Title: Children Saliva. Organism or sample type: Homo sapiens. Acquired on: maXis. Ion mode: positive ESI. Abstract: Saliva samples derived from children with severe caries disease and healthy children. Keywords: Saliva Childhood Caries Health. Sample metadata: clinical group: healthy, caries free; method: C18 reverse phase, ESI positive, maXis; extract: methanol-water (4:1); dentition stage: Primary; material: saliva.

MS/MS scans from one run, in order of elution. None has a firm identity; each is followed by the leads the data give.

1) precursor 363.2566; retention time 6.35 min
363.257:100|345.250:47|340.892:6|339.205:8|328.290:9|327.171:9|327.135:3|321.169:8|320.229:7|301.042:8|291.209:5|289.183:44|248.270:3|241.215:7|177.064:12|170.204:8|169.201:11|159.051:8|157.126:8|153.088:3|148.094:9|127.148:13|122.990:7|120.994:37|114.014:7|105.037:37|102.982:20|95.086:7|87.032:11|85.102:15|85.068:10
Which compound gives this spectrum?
Ion formula probably C19H39O4S+. This scan alone may not settle the call.

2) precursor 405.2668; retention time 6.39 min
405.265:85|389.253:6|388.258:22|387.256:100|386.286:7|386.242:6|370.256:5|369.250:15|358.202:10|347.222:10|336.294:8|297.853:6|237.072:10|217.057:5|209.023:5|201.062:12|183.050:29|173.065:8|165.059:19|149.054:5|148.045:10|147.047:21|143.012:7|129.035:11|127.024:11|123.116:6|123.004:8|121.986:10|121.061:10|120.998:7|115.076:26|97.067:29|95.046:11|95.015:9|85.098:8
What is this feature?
Neutral losses: H2O to 387.256. Low-mass fragments fit 115.076 C6H11O2+.

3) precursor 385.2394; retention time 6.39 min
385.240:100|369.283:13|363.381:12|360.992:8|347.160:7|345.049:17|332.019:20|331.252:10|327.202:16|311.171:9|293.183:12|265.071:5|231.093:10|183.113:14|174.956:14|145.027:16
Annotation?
Ion formula probably C24H33O4+. This scan alone may not settle the call. Some main peaks are unassigned, so the spectrum may be mixed.

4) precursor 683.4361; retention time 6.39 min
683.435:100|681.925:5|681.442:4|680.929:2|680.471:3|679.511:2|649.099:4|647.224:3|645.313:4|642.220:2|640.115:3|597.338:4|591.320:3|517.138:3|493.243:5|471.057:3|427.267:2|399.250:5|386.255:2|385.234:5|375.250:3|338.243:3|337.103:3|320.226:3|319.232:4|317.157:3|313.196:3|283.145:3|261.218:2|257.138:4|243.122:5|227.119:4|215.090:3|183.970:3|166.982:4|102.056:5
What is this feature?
Ion formula probably C35H64NaO11+. This ion alone may not settle the call.

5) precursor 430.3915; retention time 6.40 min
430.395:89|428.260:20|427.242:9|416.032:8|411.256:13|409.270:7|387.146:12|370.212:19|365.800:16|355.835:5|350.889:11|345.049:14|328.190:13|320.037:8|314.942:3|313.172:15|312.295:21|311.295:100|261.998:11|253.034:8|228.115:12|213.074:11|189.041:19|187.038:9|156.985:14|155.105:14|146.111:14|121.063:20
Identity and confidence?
Formula candidates: C25H52NO4+ (26% of fragment height).

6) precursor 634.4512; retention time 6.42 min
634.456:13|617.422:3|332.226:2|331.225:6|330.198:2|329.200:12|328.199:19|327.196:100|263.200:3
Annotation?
[M+NH4]+ of C33H60O10; best candidate, uncertain: Nonoxynol-9, CCCCCCCCCc1ccc(OCCOCCOCCOCCOCCOCCOCCOCCOCCO)cc1. This scan alone may not settle the call. (p = 0.53).
Possible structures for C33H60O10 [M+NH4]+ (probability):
- Nonoxynol-9, CCCCCCCCCc1ccc(OCCOCCOCCOCCOCCOCCOCCOCCOCCO)cc1 (53%)
- none of these (47%)

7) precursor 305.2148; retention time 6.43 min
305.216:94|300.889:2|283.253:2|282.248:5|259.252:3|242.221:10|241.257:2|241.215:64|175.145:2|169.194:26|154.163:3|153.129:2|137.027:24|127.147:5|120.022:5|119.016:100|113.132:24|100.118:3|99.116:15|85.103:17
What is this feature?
Main product ions: 241.215 C15H29O2+, 169.194 C12H25+, 137.027 C4H9O3S+, 119.016 C4H7O2S+. Ion C16H33O3S+, likely [M+H]+ of C16H32O3S; structure open. (p = 0.87)

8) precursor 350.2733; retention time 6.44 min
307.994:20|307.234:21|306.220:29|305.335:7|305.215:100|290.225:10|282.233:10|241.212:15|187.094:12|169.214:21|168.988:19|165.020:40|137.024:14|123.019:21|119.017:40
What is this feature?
Neutral losses: C2H7N to 305.215. Formula candidates: C18H40NO3S+ (45% of fragment height).

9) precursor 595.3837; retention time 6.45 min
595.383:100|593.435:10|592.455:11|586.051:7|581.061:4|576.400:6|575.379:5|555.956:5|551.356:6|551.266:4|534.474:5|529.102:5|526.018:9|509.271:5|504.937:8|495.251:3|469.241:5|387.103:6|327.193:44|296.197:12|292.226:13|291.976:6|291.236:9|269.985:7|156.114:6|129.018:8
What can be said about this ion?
Ion formula probably C31H56NaO9+. This ion alone may not settle the call.

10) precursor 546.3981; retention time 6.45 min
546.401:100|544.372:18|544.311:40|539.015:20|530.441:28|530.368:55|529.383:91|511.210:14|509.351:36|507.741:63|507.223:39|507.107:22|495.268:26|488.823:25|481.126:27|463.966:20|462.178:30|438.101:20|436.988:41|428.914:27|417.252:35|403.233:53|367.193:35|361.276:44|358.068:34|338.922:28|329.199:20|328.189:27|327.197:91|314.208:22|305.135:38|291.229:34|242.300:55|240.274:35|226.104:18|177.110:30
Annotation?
Ion formula probably C29H56NO8+. This scan alone may not settle the call. Some main peaks are unassigned, so the spectrum may be mixed.

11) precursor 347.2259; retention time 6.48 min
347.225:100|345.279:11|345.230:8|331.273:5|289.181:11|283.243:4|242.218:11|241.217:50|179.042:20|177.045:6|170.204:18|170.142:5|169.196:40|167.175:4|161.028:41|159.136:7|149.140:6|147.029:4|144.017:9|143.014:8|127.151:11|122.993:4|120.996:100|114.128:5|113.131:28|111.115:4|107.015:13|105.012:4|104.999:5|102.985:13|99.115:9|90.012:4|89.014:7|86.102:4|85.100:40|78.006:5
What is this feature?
Ion formula probably C18H35O4S+. This scan alone may not settle the call. (p = 0.77).
Possible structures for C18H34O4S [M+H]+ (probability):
- CCC(CC)COC(=O)CCSCCC(=O)OCC(CC)CC (8%)
- 3-[3-(10-methylundecoxy)-3-oxopropyl]sulfanylpropanoic acid, CC(C)CCCCCCCCCOC(=O)CCSCCC(=O)O (8%)
- hexyl 3-(3-hexoxy-3-oxopropyl)sulfanylpropanoate, CCCCCCOC(=O)CCSCCC(=O)OCCCCCC (7%)
- 3-(3-dodecoxy-3-oxopropyl)sulfanylpropanoic acid, CCCCCCCCCCCCOC(=O)CCSCCC(=O)O (3%)
- none of these (74%)

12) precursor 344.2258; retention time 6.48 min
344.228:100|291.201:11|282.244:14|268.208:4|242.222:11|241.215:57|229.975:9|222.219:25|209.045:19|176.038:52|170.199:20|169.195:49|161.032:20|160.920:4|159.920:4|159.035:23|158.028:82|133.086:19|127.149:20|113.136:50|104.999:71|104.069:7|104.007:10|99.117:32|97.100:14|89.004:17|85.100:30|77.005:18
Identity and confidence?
Low-mass fragments fit 169.195 C12H25+, 99.117 C7H15+, 97.100 C7H13+. Formula candidates: C18H34NO3S+ (64% of fragment height).

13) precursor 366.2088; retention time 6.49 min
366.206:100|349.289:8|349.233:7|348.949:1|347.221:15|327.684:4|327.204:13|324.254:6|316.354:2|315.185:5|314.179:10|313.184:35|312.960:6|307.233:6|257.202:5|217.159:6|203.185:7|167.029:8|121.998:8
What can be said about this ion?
Ion formula probably C18H33NNaO3S+. This ion alone may not settle the call.

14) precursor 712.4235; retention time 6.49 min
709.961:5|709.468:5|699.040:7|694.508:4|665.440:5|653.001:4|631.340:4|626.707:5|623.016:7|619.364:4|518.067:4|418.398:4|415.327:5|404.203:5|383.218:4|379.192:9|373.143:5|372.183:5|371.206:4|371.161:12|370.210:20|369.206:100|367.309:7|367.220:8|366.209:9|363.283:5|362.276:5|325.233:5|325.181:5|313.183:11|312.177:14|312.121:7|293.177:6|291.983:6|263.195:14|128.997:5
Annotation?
Formula candidates: C32H62N3O14+ (85% of fragment height).

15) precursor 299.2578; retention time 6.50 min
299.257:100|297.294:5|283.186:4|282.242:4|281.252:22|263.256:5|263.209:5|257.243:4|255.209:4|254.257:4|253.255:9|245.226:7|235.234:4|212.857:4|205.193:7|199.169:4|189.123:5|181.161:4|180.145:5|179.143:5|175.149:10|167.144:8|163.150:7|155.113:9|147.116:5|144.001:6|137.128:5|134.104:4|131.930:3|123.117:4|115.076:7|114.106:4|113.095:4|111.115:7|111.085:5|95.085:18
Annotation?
Neutral losses: 3 H2O to 245.226. Fragment formulas: 245.226 C18H29+, 167.144 C11H19O+, 147.116 C11H15+, 123.117 C9H15+, 115.076 C6H11O2+, 95.085 C7H11+. Ion formula probably C18H35O3+.

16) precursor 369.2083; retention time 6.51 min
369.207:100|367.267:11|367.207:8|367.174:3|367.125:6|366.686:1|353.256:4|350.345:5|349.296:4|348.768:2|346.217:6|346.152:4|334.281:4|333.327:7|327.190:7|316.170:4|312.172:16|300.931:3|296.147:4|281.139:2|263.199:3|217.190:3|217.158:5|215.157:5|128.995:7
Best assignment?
Ion formula probably C18H34NaO4S+. This ion alone may not settle the call.
